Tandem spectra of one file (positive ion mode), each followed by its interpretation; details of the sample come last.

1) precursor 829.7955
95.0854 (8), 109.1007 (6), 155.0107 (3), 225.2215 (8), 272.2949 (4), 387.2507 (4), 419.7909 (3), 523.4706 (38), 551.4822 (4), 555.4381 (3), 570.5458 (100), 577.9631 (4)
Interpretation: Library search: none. No formula scored well. Low-mass fragments fit 109.1007 C8H13+, 95.0854 C7H11+. Elutes at 27.7 min.

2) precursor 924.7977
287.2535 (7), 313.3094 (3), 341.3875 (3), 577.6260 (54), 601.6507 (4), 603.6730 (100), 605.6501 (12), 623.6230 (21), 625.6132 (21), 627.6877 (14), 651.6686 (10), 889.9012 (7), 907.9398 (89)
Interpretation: Tentative composition C59H106NO6+. Elutes at 27.8 min.

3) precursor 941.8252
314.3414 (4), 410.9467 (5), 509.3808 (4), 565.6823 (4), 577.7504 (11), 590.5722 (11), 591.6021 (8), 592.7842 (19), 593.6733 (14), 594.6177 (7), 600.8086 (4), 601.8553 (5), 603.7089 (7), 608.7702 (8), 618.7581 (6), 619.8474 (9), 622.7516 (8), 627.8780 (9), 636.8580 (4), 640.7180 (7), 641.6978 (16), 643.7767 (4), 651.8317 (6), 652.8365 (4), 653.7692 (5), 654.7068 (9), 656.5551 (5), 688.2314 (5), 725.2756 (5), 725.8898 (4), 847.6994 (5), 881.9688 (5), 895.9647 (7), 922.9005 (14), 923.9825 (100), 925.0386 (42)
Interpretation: Tentative composition C59H109N2O6+. Another ion of the same compound would help confirm this. Elutes at 27.8 min.

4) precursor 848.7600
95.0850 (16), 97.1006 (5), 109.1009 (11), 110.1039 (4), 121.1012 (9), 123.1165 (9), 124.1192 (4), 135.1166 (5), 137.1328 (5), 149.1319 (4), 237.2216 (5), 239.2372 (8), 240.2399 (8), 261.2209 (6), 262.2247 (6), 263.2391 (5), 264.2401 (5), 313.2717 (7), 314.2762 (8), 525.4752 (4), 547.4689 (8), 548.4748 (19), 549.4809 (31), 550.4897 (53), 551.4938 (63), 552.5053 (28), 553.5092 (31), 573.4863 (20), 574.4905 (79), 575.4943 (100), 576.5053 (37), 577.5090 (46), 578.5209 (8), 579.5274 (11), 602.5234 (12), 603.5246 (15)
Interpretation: Composition C53H100NO6+; not identified further. What was isolated is the M+2 isotope of that ion. Elutes at 27.4 min.

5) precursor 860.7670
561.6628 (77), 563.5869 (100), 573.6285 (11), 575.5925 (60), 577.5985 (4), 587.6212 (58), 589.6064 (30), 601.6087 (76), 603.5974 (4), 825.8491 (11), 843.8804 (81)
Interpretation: Tentative composition C54H102NO6+. A better scan would help confirm this. Elutes at 27.5 min.

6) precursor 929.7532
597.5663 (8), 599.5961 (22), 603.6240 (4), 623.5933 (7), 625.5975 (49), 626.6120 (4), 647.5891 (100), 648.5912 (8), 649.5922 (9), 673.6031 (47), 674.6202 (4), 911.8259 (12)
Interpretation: Composition C59H102NaO6+; not identified further. A better scan would help confirm this. Elutes at 27.6 min.

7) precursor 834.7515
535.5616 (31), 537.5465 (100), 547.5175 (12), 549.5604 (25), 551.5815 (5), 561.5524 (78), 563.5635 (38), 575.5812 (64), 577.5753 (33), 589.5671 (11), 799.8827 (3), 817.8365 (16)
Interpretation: Tentative composition C52H100NO6+. Elutes at 27.6 min.

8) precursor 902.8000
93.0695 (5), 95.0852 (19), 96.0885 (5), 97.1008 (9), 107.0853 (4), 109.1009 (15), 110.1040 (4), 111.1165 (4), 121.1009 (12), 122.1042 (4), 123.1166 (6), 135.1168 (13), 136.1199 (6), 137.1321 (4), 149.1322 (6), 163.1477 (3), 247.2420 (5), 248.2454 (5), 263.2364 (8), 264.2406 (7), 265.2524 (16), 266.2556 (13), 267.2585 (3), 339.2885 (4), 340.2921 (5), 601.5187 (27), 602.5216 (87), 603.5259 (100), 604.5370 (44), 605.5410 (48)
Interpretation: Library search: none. No formula scored well. Low-mass fragments fit 149.1322 C11H17+, 135.1168 C10H15+, 123.1166 C9H15+, 121.1009 C9H13+, 109.1009 C8H13+, 97.1008 C7H13+, 95.0852 C7H11+, 93.0695 C7H9+. Elutes at 27.8 min.

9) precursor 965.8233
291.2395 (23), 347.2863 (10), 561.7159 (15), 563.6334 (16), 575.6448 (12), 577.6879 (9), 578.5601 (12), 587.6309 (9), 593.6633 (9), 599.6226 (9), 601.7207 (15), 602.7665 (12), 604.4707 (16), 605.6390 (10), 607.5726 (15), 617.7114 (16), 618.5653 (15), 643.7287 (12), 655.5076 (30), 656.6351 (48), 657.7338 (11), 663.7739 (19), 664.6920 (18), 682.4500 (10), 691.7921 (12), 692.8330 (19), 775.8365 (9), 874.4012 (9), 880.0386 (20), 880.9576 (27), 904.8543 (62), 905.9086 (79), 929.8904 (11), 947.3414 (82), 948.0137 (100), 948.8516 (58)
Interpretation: Tentative composition C61H109N2O6+. Another ion of the same compound would help confirm this. Elutes at 27.6 min.

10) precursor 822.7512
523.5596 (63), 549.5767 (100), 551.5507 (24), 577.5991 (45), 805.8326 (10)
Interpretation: Tentative composition C51H100NO6+. A better scan would help confirm this. Elutes at 27.7 min.

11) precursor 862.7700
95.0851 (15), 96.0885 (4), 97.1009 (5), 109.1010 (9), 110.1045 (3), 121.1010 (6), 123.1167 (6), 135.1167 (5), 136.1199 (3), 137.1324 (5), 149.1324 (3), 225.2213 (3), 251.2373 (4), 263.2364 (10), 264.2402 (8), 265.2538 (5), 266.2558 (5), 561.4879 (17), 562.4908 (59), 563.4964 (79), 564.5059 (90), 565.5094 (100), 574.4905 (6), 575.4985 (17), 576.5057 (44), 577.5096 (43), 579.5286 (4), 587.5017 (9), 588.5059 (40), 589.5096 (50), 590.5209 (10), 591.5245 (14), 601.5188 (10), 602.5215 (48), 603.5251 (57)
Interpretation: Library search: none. No formula scored well. Low-mass fragments fit 135.1167 C10H15+, 123.1167 C9H15+, 121.1010 C9H13+, 109.1010 C8H13+, 95.0851 C7H11+. Elutes at 27.5 min.

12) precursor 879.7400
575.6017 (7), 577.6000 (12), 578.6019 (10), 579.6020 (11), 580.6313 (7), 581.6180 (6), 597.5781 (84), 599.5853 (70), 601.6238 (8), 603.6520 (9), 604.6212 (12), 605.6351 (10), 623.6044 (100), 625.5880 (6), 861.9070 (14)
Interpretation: Composition C55H100NaO6+; not identified further. A better scan would help confirm this. Elutes at 27.8 min.

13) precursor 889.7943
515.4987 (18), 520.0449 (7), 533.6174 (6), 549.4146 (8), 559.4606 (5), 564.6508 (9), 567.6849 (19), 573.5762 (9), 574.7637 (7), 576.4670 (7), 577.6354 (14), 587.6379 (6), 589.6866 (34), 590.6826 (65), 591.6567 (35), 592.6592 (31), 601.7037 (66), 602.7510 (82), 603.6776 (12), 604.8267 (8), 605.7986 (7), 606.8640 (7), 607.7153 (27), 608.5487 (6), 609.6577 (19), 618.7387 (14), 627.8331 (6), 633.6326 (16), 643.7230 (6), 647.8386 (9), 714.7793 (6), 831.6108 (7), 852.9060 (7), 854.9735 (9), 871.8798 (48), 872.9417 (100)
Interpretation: Tentative composition C55H105N2O6+. Another ion of the same compound would help confirm this. Elutes at 27.8 min.

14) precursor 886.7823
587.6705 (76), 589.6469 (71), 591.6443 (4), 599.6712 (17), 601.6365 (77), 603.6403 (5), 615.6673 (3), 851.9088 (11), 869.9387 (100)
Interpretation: Tentative composition C56H104NO6+. Elutes at 27.5 min.

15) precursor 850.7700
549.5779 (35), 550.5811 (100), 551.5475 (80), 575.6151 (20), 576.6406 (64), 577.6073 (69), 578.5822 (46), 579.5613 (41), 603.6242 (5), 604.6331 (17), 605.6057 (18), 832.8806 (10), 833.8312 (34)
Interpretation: Tentative composition C53H102NO6+. What was isolated is the M+2 isotope of that ion. Elutes at 27.7 min.

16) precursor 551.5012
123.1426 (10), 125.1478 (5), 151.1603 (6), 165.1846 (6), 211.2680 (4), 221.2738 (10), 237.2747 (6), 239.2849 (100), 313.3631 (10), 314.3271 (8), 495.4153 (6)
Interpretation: Composition C35H67O4+; not identified further. A better scan would help confirm this. Elutes at 27.8 min.

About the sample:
Acquired on: LTQ Velos ETD
Run type: pooled QC
Method: LC-MS/MS lipidomics positive mode
Project: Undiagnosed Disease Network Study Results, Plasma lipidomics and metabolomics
